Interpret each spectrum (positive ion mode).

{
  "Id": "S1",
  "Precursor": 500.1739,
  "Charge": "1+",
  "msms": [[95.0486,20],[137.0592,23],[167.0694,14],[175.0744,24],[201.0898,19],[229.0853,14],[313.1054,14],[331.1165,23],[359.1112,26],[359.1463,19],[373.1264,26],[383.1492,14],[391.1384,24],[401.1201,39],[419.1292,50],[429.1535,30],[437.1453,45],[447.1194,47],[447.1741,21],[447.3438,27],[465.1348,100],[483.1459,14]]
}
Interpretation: Low-mass fragments fit 95.0486 C6H7O+. RT 3.8 min.

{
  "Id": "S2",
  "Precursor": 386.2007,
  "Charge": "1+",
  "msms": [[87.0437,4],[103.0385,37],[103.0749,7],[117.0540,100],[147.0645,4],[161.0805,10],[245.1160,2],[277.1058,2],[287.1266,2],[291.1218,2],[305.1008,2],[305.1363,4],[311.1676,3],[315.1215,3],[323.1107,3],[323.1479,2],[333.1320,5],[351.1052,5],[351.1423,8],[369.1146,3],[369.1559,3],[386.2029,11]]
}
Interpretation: Low-mass fragments fit 117.0540 C5H9O3+, 103.0749 C5H11O2+, 103.0385 C4H7O3+. RT 4.1 min.

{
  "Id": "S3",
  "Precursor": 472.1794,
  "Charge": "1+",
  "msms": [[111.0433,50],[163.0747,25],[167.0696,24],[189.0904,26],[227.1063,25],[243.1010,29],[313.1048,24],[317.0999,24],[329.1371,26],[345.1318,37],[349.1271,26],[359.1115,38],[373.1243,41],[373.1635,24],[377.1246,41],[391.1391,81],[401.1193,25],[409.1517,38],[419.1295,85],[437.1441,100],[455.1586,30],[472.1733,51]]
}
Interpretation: Low-mass fragments fit 111.0433 C6H7O2+. RT 4.0 min.

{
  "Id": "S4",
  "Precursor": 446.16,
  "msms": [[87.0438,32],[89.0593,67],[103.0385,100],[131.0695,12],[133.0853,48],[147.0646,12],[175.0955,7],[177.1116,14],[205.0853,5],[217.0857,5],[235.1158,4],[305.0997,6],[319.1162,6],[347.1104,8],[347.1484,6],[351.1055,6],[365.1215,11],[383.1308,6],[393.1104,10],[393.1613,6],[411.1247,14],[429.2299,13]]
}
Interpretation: Low-mass fragments fit 147.0646 C6H11O4+, 133.0853 C6H13O3+, 131.0695 C6H11O3+, 103.0385 C4H7O3+, 89.0593 C4H9O2+, 87.0438 C4H7O2+. Possible markers: 133.0853 (polyethylene glycol unit), 89.0593 (polyethylene glycol unit). RT 3.7 min.

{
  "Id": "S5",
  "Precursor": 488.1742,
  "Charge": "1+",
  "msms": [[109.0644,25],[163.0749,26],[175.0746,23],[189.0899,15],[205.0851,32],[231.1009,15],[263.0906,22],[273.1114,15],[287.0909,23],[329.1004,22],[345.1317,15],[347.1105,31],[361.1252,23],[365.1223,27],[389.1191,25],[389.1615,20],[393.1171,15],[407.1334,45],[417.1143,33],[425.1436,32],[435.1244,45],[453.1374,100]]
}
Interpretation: Low-mass fragments fit 109.0644 C7H9O+. RT 3.8 min.

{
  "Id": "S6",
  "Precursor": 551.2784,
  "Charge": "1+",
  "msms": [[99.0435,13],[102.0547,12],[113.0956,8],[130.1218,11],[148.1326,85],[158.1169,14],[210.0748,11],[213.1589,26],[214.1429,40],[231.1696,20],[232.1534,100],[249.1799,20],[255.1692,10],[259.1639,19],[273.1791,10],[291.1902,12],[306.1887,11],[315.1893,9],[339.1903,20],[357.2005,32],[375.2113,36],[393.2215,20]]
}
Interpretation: Low-mass fragments fit 158.1169 C8H16NO2+, 148.1326 C7H18NO2+, 130.1218 C7H16NO+, 113.0956 C7H13O+, 102.0547 C4H8NO2+, 99.0435 C5H7O2+. RT 3.6 min.

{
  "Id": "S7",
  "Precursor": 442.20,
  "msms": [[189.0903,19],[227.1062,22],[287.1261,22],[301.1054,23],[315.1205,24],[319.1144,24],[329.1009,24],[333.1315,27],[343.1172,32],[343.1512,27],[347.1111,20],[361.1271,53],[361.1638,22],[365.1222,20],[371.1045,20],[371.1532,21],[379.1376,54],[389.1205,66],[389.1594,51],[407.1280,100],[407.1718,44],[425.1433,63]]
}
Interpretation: Reads as metal adduct ion. Confidence 0.55. RT 4.1 min.

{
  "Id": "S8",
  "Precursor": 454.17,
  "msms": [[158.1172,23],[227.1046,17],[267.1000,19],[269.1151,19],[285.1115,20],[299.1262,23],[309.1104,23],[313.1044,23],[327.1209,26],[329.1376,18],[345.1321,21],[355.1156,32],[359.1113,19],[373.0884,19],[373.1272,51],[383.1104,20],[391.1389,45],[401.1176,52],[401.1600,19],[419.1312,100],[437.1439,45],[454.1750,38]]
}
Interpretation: Low-mass fragments fit 158.1172 C8H16NO2+. RT 3.8 min.

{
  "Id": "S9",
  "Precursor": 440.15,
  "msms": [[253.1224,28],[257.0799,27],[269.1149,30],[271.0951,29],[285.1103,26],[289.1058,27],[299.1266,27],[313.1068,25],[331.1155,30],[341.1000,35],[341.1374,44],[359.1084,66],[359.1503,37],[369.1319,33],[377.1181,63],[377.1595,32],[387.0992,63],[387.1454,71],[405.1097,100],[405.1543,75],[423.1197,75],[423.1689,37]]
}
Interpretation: Not annotated. RT 3.7 min.

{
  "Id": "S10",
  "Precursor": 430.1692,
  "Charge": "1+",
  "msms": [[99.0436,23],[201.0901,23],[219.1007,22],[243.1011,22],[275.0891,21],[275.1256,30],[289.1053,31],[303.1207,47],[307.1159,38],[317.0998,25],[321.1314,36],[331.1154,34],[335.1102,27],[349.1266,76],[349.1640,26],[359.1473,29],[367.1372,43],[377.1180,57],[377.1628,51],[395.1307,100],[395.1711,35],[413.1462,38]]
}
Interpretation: Low-mass fragments fit 99.0436 C5H7O2+. RT 4.1 min.

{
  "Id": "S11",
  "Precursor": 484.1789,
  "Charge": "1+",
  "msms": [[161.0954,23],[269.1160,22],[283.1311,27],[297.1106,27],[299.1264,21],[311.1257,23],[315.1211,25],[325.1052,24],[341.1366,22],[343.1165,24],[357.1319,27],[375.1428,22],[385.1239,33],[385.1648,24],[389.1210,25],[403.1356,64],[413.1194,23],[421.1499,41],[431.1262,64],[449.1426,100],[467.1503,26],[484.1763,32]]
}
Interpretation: Not annotated. RT 4.2 min.

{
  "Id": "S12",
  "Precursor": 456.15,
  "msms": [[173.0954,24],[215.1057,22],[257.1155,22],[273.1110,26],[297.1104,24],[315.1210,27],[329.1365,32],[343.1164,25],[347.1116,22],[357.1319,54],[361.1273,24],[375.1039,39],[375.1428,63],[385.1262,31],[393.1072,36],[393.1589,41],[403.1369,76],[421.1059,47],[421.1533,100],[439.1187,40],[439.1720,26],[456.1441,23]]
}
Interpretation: No confident match or formula. RT 3.9 min.

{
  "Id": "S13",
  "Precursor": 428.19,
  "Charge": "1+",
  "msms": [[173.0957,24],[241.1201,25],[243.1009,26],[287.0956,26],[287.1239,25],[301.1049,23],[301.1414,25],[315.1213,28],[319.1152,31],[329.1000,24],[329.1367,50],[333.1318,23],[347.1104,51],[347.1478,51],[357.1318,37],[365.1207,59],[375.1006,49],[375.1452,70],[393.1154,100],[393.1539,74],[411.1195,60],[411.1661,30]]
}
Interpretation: No annotation. RT 4.0 min.

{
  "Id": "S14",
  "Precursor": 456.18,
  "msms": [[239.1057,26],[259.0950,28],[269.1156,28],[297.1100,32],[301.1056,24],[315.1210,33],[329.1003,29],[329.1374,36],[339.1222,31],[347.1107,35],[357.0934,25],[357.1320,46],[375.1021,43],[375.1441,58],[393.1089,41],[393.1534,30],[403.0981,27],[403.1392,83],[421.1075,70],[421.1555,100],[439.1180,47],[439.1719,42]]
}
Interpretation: Reads as metal adduct ion. Confidence 0.68. RT 3.7 min.

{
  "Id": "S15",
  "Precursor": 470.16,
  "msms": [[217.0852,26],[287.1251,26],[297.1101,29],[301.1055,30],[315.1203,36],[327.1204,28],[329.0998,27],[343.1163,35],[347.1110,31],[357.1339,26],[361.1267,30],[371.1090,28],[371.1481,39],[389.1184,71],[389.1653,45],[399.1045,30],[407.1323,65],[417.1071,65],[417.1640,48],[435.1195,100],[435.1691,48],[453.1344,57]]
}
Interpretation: Not annotated. RT 3.8 min.

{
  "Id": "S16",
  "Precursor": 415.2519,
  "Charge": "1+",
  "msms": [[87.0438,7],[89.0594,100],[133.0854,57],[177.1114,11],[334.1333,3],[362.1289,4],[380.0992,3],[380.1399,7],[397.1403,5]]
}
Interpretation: Low-mass fragments fit 133.0854 C6H13O3+, 89.0594 C4H9O2+, 87.0438 C4H7O2+. Possible markers: 133.0854 (polyethylene glycol unit), 89.0594 (polyethylene glycol unit). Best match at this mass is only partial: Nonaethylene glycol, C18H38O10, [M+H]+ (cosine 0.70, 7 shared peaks). RT 3.8 min.

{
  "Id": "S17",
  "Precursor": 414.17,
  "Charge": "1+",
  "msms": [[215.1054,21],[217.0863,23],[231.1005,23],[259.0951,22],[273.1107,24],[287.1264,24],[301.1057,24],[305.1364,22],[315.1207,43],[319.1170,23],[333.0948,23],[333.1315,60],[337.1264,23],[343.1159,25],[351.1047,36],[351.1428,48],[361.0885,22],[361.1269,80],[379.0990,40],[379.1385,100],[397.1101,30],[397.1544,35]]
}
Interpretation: Reads as metal adduct ion. This scan alone may not settle the call. Confidence 0.64. RT 3.9 min.

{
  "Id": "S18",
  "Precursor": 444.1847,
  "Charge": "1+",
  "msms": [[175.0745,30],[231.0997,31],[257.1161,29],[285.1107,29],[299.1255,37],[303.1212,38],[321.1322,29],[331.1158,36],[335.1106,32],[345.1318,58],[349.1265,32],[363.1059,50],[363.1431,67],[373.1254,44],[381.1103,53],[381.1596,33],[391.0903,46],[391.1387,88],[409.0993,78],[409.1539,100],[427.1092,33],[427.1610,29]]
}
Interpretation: Not annotated. RT 4.0 min.

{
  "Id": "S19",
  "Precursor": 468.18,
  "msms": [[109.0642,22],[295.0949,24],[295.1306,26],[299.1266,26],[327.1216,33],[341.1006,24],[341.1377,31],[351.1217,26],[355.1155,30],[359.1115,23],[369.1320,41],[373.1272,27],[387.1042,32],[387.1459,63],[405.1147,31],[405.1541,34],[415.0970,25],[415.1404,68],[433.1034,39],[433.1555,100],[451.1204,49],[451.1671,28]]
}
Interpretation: Low-mass fragments fit 109.0642 C7H9O+. RT 3.9 min.

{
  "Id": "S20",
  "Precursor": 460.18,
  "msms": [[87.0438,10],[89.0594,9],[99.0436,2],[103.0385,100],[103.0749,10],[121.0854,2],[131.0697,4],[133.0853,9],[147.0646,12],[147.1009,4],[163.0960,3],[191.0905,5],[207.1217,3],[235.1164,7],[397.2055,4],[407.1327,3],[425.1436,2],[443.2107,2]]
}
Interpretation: Low-mass fragments fit 147.0646 C6H11O4+, 133.0853 C6H13O3+, 103.0749 C5H11O2+, 103.0385 C4H7O3+, 89.0594 C4H9O2+, 87.0438 C4H7O2+. RT 4.0 min.

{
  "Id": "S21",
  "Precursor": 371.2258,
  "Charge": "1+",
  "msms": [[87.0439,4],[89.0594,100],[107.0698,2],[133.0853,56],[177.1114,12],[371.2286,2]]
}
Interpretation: Low-mass fragments fit 133.0853 C6H13O3+, 89.0594 C4H9O2+. Possible markers: 133.0853 (polyethylene glycol unit), 89.0594 (polyethylene glycol unit). RT 3.6 min.

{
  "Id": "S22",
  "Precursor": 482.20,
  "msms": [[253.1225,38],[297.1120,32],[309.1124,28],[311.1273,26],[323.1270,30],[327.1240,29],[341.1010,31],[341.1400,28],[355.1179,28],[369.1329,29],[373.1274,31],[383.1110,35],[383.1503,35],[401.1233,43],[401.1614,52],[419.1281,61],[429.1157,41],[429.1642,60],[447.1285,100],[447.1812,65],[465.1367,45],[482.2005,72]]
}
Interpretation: No confident match or formula. RT 4.0 min.

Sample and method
Source given for the study: environmental samples
MS platform: Q Exactive
Method: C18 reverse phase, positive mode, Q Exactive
Setting: Amazon rain-forest soil
Extract: solid phase extraction (PPL), methanol
Material: soil dissolved organic matter
Data set: Soil DOM
Tags: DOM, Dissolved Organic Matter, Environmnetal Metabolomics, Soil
